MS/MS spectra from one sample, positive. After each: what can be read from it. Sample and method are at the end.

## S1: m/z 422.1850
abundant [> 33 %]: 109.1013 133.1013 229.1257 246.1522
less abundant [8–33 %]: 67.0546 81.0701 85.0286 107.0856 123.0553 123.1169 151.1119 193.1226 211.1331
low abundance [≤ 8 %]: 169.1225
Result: Mass differences fit C6H8O6 to 246.1522. Formula candidates: C18H32NO8S+ (95% of fragment height). Top candidate: [M+NH4]+ of C18H28O8S. Assuming C18H32NO8S+: fragment formulas: 246.1522 C12H24NO2S+, 229.1257 C12H21O2S+, 211.1331 C12H19O3+, 193.1226 C12H17O2+, 169.1225 C10H17O2+, 151.1119 C10H15O+, 133.1013 C10H13+, 123.1169 C9H15+, 109.1013 C8H13+, 107.0856 C8H11+, 85.0286 C4H5O2+, 81.0701 C6H9+, 67.0546 C5H7+. It comes off at 3.0 min.

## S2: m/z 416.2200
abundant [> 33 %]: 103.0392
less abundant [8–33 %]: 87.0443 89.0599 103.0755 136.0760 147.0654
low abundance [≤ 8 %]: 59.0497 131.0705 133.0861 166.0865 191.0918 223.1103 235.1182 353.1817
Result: Formula candidates: C20H35NO6P+ (83% of fragment height). Top candidate: [M+H]+ of C20H34NO6P. Assuming C20H35NO6P+: assigned ions: 136.0760 C8H10NO+, 133.0861 C6H13O3+, 131.0705 C6H11O3+, 103.0755 C5H11O2+, 103.0392 C4H7O3+, 89.0599 C4H9O2+, 87.0443 C4H7O2+, 59.0497 C3H7O+. It comes off at 2.0 min.

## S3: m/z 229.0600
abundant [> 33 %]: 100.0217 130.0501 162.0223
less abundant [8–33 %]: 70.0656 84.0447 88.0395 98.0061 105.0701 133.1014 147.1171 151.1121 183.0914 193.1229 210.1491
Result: Low-mass fragments fit 105.0701 C8H9+, 88.0395 C3H6NO2+, 84.0447 C4H6NO+, 70.0656 C4H8N+. Often a marker: 84.0447 (glutamate or glutamine fragment); isomers are possible. It comes off at 1.9 min.

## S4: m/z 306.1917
abundant [> 33 %]: 77.0059 85.0287 [C4H5O2+] 88.0395 93.0700 [C7H9+] 94.0323 95.0856 [C7H11+] 105.0701 [C8H9+] 107.0858 [C8H11+] 119.0854 [C9H11+] 121.1012 [C9H13+] 125.0963 [C8H13O+] 130.0502 160.0610 [C6H10NO4+] 199.0216
Result: Best ion formula, uncertain: C14H28NO6+. Another ion of the same compound would help confirm this. It comes off at 2.2 min.

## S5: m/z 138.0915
abundant [> 33 %]: 120.0446 138.0915 [C8H12NO+ (precursor)]
less abundant [8–33 %]: 67.0547 [C5H7+] 93.0700 [C7H9+]
low abundance [≤ 8 %]: 56.9654 79.0545 [C6H7+] 81.0702 [C6H9+] 91.0544 [C7H7+] 95.0493 [C6H7O+] 95.0731 95.0856 [C7H11+] 109.0650 [C7H9O+] 110.0966 [C7H12N+] 123.0680 [C7H9NO+•]
Result: Composition C8H12NO+; not identified further. It comes off at 1.8 min.

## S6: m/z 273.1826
abundant [> 33 %]: 129.0659 [C5H9N2O2+] 130.0500 [C5H8NO3+ (*C(CCC(N)=O)C(=O)O)]
less abundant [8–33 %]: 57.0704 [C4H9+ (*CCCC)] 83.0606 [C4H7N2+] 84.0446 [C4H6NO+] 84.0810 [C5H10N+] 127.1119 [C8H15O+ (*C(=O)CCCCCCC)] 139.0755 [C8H11O2+] 144.1385 [C8H18NO+ (*NC(=O)CCCCCCC)] 147.0766 [C5H11N2O3+ (*NC(CCC(N)=O)C(=O)O)] 210.1280 219.1385 237.1484 273.1849
Result: [M+H]+ of C13H24N2O4, probably N-octanoylglutamine, CCCCCCCC(=O)NC(CCC(N)=O)C(=O)O. Likely class: Carboxylic acids and derivatives. It comes off at 3.1 min.
Chance of each structure for C13H24N2O4 [M+H]+: N-octanoylglutamine, CCCCCCCC(=O)NC(CCC(N)=O)C(=O)O: 0.72; something else: 0.28

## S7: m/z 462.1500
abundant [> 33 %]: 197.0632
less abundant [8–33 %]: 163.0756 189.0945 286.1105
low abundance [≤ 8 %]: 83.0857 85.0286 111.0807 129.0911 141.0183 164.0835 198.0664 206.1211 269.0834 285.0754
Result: Best ion formula, uncertain: C19H25N3NaO9+. Another ion of the same compound would help confirm this. It comes off at 2.3 min.

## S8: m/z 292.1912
abundant [> 33 %]: 81.0701 [C6H9+] 95.0856 [C7H11+] 99.0441 [C5H7O2+] 137.1326 [C10H17+] 161.1327 [C12H17+] 179.1433 [C12H19O+] 197.0809 257.1569 275.1688
less abundant [8–33 %]: 71.0495 [C4H7O+] 117.0547 [C5H9O3+] 119.0856 [C9H11+] 203.0703 221.1540 [C14H21O2+]
Result: Best ion formula, uncertain: C17H26NO3+. Another ion of the same compound would help confirm this. It comes off at 2.9 min.

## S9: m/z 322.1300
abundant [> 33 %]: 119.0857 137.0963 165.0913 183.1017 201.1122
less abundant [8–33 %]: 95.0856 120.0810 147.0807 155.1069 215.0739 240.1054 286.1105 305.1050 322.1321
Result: Low-mass fragments fit 155.1069 C9H15O2+, 137.0963 C9H13O+, 120.0810 C8H10N+, 119.0857 C9H11+, 95.0856 C7H11+. Often a marker: 120.0810 (phenylalanine immonium); isomers are possible. It comes off at 2.2 min.

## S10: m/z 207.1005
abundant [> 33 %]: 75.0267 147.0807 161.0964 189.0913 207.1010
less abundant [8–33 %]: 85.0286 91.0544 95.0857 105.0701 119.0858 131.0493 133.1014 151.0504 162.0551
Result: Low-mass fragments fit 133.1014 C10H13+, 119.0858 C9H11+, 105.0701 C8H9+, 95.0857 C7H11+, 91.0544 C7H7+, 85.0286 C4H5O2+. Often a marker: 91.0544 (benzyl or tropylium); isomers are possible. It comes off at 1.9 min.

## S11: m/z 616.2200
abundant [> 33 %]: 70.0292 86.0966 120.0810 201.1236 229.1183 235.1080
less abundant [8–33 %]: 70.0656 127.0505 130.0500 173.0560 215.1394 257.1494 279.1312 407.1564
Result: Low-mass fragments fit 173.0560 C6H9N2O4+, 130.0500 C5H8NO3+, 127.0505 C5H7N2O2+, 120.0810 C8H10N+, 86.0966 C5H12N+, 70.0656 C4H8N+, 70.0292 C3H4NO+. Often a marker: 120.0810 (phenylalanine immonium), 86.0966 (leucine or isoleucine immonium), 70.0656 (proline immonium); isomers are possible. Formula candidates: C22H38N3O17+ (100% of fragment height). It comes off at 2.3 min.

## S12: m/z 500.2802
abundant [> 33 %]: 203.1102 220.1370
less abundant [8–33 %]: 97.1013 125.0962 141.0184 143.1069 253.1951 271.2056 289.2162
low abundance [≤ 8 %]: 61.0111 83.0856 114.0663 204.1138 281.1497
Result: Low-mass fragments fit 143.1069 C8H15O2+, 125.0962 C8H13O+, 97.1013 C7H13+. Formula candidates: C24H42N3O6S+ (100% of fragment height). It comes off at 2.8 min.

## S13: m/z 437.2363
abundant [> 33 %]: 437.2362 [C18H38NaO10+ (precursor)]
less abundant [8–33 %]: 161.0963 [C11H13O+] 189.0912 [C12H13O2+] 207.1019 [C12H15O3+]
low abundance [≤ 8 %]: 147.0805 [C10H11O+] 162.1001 179.1069 [C11H15O2+] 190.0947 191.1074 [C12H15O2+] 208.1052 209.1182 [C12H17O3+] 225.1118 [C12H17O4+] 227.1285 [C12H19O4+] 243.1236
Result: Tentatively Nonaethylene glycol, OCCOCCOCCOCCOCCOCCOCCOCCOCCO (C18H38O10, [M+Na]+). Another ion of the same compound would help confirm this. It comes off at 2.1 min.

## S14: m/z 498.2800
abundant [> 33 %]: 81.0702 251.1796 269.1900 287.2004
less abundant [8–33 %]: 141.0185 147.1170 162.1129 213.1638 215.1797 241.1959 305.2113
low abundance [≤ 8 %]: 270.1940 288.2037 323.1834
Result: Low-mass fragments fit 162.1129 C7H16NO3+, 147.1170 C11H15+, 81.0702 C6H9+. It comes off at 3.3 min.

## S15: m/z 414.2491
abundant [> 33 %]: 85.0286 [C4H5O2+] 414.2490 [C21H36NO7+ (precursor)]
less abundant [8–33 %]: 60.0813 [C3H10N+] 133.1012 [C10H13+] 147.1169 [C11H15+] 171.1170 [C13H15+] 189.1275 [C13H17O+] 217.1227 [C14H17O2+]
low abundance [≤ 8 %]: 91.0543 [C7H7+] 105.0700 [C8H9+] 144.1020 [C7H14NO2+] 157.1013 [C12H13+] 175.1120 [C12H15O+] 199.1117 [C14H15O+]
Result: Tentatively the lipid CAR 14:3;O3 (C21H35NO7, [M+H]+). It comes off at 2.9 min.

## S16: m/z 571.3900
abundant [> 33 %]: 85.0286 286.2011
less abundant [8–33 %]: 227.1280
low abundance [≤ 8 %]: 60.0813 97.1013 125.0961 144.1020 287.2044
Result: Possibly a dimer of the ion at 286.2011. Low-mass fragments fit 85.0286 C4H5O2+, 60.0813 C3H10N+. Often a marker: 85.0286 (the acylcarnitine marker); isomers are possible. It comes off at 2.9 min.

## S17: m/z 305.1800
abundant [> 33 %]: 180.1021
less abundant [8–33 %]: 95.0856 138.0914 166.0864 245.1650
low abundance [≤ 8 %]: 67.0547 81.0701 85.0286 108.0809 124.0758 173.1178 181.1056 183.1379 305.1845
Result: Low-mass fragments fit 95.0856 C7H11+, 85.0286 C4H5O2+. It comes off at 3.0 min.

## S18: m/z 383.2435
abundant [> 33 %]: 207.0665 [C11H11O4+] 207.0995 269.1899 [C19H25O+] 329.2112 [C21H29O3+] 347.2221 [C21H31O4+]
less abundant [8–33 %]: 105.0700 [C8H9+] 145.1013 [C11H13+] 147.1169 [C11H15+] 161.0965 [C11H13O+] 251.1796 [C19H23+] 287.2002 [C19H27O2+] 293.1901 [C21H25O+] 311.2002 [C21H27O2+] 365.2331 [C21H33O5+]
Result: Likely formula C21H34O6 ([M+H]+, ion C21H35O6+). This scan alone may not settle the call. It comes off at 2.5 min.

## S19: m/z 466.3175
abundant [> 33 %]: 271.2056 [C19H27O+] 272.2090 289.2159 [C19H29O2+] 290.2194 337.2527 [C24H33O+] 412.2850 [C26H38NO3+]
less abundant [8–33 %]: 76.0396 [C2H6NO2+] 85.0286 [C4H5O2+] 161.0963 [C11H13O+] 189.1274 [C13H17O+] 209.1327 [C16H17+] 289.1440 290.1472 319.2420 [C24H31+]
Result: Likely glycocholic acid, CC(CCC(=O)NCC(=O)O)C1CCC2C3C(O)CC4CC(O)CCC4(C)C3CC(O)C12C or a close isomer (C26H43NO6, [M+H]+). Likely class: Steroids and steroid derivatives. It comes off at 3.5 min.

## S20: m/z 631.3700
abundant [> 33 %]: 265.1413 401.3059 [C26H41O3+] 419.3166 [C26H43O4+]
less abundant [8–33 %]: 85.0286 [C4H5O2+] 145.0863 [C7H13O3+] 180.1025 182.1180 253.1950 [C19H25+] 324.2151 329.1844 365.2829 383.2952 402.3086 456.3309
Result: Likely formula C32H54O12 ([M+H]+, ion C32H55O12+). Likely class: Steroids and steroid derivatives. It comes off at 3.5 min.

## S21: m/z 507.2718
abundant [> 33 %]: 95.0857 [C7H11+] 121.1013 [C9H13+] 135.1170 [C10H15+] 277.2167 [C18H29O2+] 313.2136 [C16H29N2O4+] 331.2253
less abundant [8–33 %]: 81.0702 [C6H9+] 93.0700 [C7H9+] 107.0856 [C8H11+] 109.1013 [C8H13+] 141.0184 [C6H5O4+] 149.1327 [C11H17+] 259.2057 [C18H27O+] 271.2056 [C19H27O+]
Result: Best ion formula, uncertain: C23H43N2O8S+. This scan alone may not settle the call. It comes off at 3.2 min.

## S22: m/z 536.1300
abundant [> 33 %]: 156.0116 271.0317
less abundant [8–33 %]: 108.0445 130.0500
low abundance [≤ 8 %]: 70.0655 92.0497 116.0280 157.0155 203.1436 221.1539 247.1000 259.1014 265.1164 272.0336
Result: Low-mass fragments fit 130.0500 C5H8NO3+, 108.0445 C6H6NO+, 92.0497 C6H6N+, 70.0655 C4H8N+. It comes off at 2.2 min.

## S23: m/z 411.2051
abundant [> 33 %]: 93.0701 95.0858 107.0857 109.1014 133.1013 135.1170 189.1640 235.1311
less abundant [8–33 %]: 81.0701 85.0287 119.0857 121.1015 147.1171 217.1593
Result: Low-mass fragments fit 147.1171 C11H15+, 135.1170 C10H15+, 133.1013 C10H13+, 121.1015 C9H13+, 119.0857 C9H11+, 109.1014 C8H13+, 107.0857 C8H11+, 95.0858 C7H11+, 93.0701 C7H9+, 85.0287 C4H5O2+, 81.0701 C6H9+. It comes off at 3.6 min.

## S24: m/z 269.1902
abundant [> 33 %]: 56.0500 81.0701 [C6H9+] 91.0543 [C7H7+] 104.0529 133.0319 150.0586 220.0971 251.1804 [C19H23+] 269.1900 [C19H25O+ (precursor)]
less abundant [8–33 %]: 67.0547 [C5H7+] 145.1014 [C11H13+] 157.1014 [C12H13+] 159.1170 [C12H15+] 233.1175
Result: Composition C19H25O+; not identified further. Possibly formed in the source. It comes off at 3.1 min.

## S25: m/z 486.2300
abundant [> 33 %]: 85.0286 [C4H5O2+]
less abundant [8–33 %]: 121.1013 [C9H13+] 251.1278 [C14H19O4+] 310.2009 [C17H28NO4+] 486.2338 [C21H37NNaO10+ (precursor)]
low abundance [≤ 8 %]: 60.0813 69.0339 79.0545 [C6H7+] 93.0700 [C7H9+] 107.0493 131.0857 141.0183 149.0963 [C10H13O+] 151.0760
Result: Best ion formula, uncertain: C21H37NNaO10+. Another ion of the same compound would help confirm this. It comes off at 2.9 min.

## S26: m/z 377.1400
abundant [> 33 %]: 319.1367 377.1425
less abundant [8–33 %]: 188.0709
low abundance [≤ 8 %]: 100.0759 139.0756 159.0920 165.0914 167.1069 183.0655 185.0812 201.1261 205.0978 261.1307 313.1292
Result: Low-mass fragments fit 159.0920 C10H11N2+, 100.0759 C5H10NO+. Often a marker: 159.0920 (tryptophan immonium); isomers are possible. Formula candidates: C16H21N6O3S+ (100% of fragment height). It comes off at 1.9 min.

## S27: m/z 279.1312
abundant [> 33 %]: 279.1315 [C12H20N2NaO4+ (precursor)]
less abundant [8–33 %]: 85.0286 [C4H5O2+] 151.0481 [C5H8N2NaO2+] 152.0320 [C5H7NNaO3+] 169.0585 [C5H10N2NaO3+] 243.1381 262.1047 [C12H17NNaO4+]
low abundance [≤ 8 %]: 81.0700 [C6H9+] 120.0810 [C8H10N+] 165.0911 [C10H13O2+] 183.1169 215.1435 219.1382 261.1493
Result: Likely formula C12H20N2O4 ([M+Na]+, ion C12H20N2NaO4+). Likely class: Carboxylic acids and derivatives. Another ion of the same compound would help confirm this. It comes off at 2.4 min.

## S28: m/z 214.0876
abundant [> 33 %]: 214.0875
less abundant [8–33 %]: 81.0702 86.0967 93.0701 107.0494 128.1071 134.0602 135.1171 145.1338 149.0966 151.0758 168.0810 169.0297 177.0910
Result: Best ion formula, uncertain: C13H12NO2+. This scan alone may not settle the call. It comes off at 1.8 min.

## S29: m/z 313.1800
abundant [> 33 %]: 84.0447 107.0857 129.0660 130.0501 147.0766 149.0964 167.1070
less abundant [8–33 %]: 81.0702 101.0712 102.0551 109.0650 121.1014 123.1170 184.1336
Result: Best ion formula, uncertain: C20H25O3+. The call may need more than this one scan. Much of the strong signal is not assigned to this ion. It comes off at 2.1 min.

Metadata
Organism or sample type: Homo sapiens
MS platform: Q Exactive
Study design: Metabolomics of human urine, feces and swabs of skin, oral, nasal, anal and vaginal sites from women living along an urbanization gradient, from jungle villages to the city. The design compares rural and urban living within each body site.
Extract: methanol
Clinical group: healthy
Method: C18 positive ESI, Q Exactive
Material: urine
Data set: Amerindians UrbanizationGradient
